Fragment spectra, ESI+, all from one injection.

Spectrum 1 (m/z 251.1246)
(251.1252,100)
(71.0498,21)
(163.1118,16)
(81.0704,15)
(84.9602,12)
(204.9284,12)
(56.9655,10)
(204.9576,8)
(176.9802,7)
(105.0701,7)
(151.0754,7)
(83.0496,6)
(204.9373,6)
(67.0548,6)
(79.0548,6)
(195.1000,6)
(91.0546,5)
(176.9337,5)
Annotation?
Peaks explained: 163.1118 C11H15O+, 105.0701 C8H9+, 81.0704 C6H9+, 71.0498 C4H7O+. Tentative composition C12H20NaO4+. Eluted at 679 s.

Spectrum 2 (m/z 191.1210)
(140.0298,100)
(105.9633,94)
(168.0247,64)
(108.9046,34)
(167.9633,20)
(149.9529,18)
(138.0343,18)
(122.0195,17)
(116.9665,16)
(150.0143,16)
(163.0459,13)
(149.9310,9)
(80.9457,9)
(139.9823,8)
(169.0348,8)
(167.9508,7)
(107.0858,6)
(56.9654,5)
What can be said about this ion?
No formula scored well. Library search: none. Eluted at 768 s.

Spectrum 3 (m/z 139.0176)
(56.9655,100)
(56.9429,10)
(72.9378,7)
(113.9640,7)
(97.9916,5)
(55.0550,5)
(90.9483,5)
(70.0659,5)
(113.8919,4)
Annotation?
Reads as inorganic or metal-containing ion. Eluted at 919 s.

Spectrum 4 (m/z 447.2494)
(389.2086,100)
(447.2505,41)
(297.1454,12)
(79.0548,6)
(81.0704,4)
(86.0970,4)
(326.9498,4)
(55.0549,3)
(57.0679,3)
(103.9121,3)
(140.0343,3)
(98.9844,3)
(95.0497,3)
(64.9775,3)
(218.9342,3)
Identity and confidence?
Fragments with one fitting formula: 79.0548 C6H7+. Ranked ion formulas (unconfirmed): C24H35N2O6+, score 0.10. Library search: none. Eluted at 937 s.

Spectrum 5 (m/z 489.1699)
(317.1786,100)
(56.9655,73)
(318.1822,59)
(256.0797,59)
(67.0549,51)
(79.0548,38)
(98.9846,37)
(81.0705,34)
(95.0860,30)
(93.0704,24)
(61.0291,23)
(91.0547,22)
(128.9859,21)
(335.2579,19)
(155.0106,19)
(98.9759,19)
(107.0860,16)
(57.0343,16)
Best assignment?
Fragments with one fitting formula: 95.0860 C7H11+, 93.0704 C7H9+, 81.0705 C6H9+, 79.0548 C6H7+, 67.0549 C5H7+. No formula scored well. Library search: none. Eluted at 751 s.

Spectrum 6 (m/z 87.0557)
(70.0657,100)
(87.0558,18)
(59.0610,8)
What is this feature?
Fragments with one fitting formula: 59.0610 C2H7N2+. No formula scored well. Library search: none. Eluted at 1005 s.

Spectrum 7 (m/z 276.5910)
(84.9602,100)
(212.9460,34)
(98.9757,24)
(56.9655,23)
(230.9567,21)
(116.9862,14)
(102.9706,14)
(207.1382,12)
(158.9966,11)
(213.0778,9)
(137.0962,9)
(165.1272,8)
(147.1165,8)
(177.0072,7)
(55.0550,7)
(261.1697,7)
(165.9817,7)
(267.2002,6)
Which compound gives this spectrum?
Fragments with one fitting formula: 55.0550 C4H7+. No formula scored well. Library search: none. Eluted at 572 s.

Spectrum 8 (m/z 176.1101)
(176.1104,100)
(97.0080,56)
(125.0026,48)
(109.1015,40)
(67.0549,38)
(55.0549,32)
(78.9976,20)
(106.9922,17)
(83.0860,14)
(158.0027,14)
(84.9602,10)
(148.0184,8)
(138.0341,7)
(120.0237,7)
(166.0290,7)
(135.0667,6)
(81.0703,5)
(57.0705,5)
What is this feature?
Main product ions: 109.1015 C8H13+, 67.0549 C5H7+. The ion is C8H18NOS+. Eluted at 560 s.

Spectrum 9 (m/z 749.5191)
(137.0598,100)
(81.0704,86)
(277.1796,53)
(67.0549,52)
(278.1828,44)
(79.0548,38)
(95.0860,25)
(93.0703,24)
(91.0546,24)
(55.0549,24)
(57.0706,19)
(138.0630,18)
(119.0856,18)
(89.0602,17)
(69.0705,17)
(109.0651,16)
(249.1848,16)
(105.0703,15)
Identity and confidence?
Fragments with one fitting formula: 95.0860 C7H11+, 93.0703 C7H9+, 81.0704 C6H9+, 79.0548 C6H7+, 67.0549 C5H7+. No formula scored well. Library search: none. Eluted at 1021 s.

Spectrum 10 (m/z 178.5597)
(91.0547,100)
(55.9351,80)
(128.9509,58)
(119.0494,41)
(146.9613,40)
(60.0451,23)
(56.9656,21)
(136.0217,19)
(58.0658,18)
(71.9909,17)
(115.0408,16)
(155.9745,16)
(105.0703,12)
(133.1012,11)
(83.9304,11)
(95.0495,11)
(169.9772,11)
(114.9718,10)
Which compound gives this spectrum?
No formula scored well. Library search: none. Eluted at 487 s.

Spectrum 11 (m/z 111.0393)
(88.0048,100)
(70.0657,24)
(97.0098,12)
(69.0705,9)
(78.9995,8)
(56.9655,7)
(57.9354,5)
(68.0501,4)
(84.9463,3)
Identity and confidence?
No formula scored well. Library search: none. Eluted at 952 s.

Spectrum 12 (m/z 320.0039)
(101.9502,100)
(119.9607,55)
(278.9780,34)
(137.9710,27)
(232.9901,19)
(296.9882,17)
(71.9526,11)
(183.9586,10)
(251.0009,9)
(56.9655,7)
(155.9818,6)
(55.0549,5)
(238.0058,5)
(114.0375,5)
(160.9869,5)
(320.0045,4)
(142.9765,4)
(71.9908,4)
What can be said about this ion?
Reads as inorganic or metal-containing ion. Eluted at 556 s.

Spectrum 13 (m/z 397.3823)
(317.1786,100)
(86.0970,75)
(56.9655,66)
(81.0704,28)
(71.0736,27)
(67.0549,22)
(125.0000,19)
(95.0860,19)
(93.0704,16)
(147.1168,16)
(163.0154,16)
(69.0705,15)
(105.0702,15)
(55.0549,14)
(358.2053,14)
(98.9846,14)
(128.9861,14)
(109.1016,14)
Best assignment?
Fragments with one fitting formula: 95.0860 C7H11+, 93.0704 C7H9+, 86.0970 C5H12N+, 81.0704 C6H9+, 67.0549 C5H7+. No formula scored well. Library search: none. Eluted at 795 s.

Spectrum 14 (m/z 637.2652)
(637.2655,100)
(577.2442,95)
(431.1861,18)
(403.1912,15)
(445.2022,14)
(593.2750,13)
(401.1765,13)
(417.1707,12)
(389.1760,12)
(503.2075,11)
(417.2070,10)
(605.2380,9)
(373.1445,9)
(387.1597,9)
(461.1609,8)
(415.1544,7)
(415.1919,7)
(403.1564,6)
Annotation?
Fragment formulas: 577.2442 C34H33N4O5+, 431.1861 C27H27O5+, 403.1912 C26H27O4+, 387.1597 C25H23O4+. C36H37N4O7+; most likely C36H36N4O7 as [M+H]+. No structure assigned. Likely class: Tetrapyrroles and derivatives. Eluted at 1032 s.

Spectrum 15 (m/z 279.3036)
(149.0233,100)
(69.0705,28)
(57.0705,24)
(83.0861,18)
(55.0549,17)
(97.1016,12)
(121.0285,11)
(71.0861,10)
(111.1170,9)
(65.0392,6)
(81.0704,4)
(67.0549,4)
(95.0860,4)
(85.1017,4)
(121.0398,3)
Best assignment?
Main product ions: 83.0861 C6H11+, 69.0705 C5H9+, 57.0705 C4H9+, 55.0549 C4H7+. The ion is C20H39+. Much of the strong signal is not assigned to this ion. Eluted at 993 s.

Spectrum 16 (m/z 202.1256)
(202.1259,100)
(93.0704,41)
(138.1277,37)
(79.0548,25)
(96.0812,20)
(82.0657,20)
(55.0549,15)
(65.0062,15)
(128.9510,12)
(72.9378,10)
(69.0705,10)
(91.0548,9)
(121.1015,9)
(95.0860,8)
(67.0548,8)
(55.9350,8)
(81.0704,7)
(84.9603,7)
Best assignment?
Peaks explained: 138.1277 C9H16N+, 96.0812 C6H10N+, 93.0704 C7H9+, 79.0548 C6H7+. Tentatively 9-methanesulfinylnonanenitrile, C[S+]([O-])CCCCCCCCC#N (C10H19NOS, [M+H]+). Eluted at 841 s.
Candidates for C10H19NOS [M+H]+, with the chance of each: 9-methanesulfinylnonanenitrile, C[S+]([O-])CCCCCCCCC#N: 65%; none of these: 35%

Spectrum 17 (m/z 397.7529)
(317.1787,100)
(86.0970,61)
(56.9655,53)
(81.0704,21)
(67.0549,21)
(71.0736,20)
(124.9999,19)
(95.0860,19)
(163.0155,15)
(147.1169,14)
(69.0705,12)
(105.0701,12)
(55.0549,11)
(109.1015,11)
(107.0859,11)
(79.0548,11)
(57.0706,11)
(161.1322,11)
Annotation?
Fragments with one fitting formula: 147.1169 C11H15+, 95.0860 C7H11+, 86.0970 C5H12N+, 81.0704 C6H9+, 67.0549 C5H7+. No formula scored well. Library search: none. Eluted at 707 s.

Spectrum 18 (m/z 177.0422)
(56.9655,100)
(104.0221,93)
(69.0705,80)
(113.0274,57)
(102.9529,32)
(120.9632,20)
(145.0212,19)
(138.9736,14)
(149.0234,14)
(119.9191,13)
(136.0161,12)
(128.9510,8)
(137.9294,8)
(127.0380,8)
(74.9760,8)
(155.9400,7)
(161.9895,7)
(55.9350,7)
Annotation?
Precursor loses CH2O2 + H2O to 113.0274. Fragments with one fitting formula: 69.0705 C5H9+. No formula scored well. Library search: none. Eluted at 605 s.

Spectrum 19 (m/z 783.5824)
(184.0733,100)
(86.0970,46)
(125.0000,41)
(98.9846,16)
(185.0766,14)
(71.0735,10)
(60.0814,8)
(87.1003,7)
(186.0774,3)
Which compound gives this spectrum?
Fragments with one fitting formula: 86.0970 C5H12N+, 60.0814 C3H10N+. No formula scored well. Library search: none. Eluted at 1022 s.

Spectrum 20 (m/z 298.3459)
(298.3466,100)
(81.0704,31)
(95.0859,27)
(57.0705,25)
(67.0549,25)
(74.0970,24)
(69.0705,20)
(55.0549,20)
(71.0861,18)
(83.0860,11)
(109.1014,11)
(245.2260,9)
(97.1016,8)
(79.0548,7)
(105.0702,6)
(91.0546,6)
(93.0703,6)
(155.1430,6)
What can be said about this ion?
The ion is C20H44N+. Eluted at 999 s.

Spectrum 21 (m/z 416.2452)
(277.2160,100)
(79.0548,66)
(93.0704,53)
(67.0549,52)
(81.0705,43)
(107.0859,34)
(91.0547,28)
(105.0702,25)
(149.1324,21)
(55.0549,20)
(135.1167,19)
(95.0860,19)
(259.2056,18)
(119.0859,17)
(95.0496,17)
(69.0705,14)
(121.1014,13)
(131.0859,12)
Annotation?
Fragments: 277.2160 C18H29O2+, 107.0859 C8H11+, 93.0704 C7H9+, 81.0705 C6H9+, 79.0548 C6H7+, 67.0549 C5H7+. C21H38NO5S+; most likely C21H37NO5S as [M+H]+. No structure assigned. Eluted at 609 s.

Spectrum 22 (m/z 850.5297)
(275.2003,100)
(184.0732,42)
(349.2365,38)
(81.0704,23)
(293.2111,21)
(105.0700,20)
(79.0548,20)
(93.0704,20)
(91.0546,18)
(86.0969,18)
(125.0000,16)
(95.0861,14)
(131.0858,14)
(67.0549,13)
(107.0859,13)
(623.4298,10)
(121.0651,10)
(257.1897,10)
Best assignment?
Fragments with one fitting formula: 105.0700 C8H9+, 93.0704 C7H9+, 91.0546 C7H7+, 81.0704 C6H9+, 79.0548 C6H7+. No formula scored well. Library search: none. Eluted at 1012 s.

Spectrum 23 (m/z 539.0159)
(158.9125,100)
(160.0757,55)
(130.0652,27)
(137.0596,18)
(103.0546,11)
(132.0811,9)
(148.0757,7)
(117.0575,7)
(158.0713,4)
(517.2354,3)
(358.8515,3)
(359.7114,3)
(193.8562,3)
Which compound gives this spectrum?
Fragments with one fitting formula: 132.0811 C9H10N+, 130.0652 C9H8N+, 103.0546 C8H7+. No formula scored well. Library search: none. Eluted at 479 s.

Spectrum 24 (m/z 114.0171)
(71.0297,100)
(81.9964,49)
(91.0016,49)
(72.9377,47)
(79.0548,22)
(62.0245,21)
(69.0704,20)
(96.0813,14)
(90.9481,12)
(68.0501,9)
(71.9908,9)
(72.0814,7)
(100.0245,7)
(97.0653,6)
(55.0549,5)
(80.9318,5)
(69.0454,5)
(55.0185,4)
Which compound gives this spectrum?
No formula scored well. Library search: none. Eluted at 799 s.

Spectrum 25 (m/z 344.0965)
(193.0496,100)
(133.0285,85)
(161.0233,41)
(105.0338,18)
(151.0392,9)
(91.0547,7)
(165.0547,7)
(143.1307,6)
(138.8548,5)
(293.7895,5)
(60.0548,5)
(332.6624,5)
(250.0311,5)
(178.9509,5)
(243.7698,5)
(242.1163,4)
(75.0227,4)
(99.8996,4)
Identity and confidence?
Fragment formulas: 193.0496 C10H9O4+, 161.0233 C9H5O3+, 133.0285 C8H5O2+, 105.0338 C7H5O+. Tentatively COc1cc(C=CC(=O)OC(CC(=O)O)C(=O)O)cc(O)c1O or a related isomer (C14H14O9, [M+NH4]+). Eluted at 491 s.
Candidates for C14H14O9 [M+NH4]+, with the chance of each: COc1cc(C=CC(=O)OC(CC(=O)O)C(=O)O)cc(O)c1O: 31%; none of these: 69%

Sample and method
Source: Arabidopsis thaliana
Acquired on: Q Exactive
This injection: setting: ambient light; genotype: sulfotransferase 2a mutant; method: C18 reverse phase, positive ESI, Q Exactive; time: 1 h after wounding; extract: methanol-water (1:1); treatment: wounding; material: leaves
Dataset: Athaliana WT mutant 0-6h positive mode
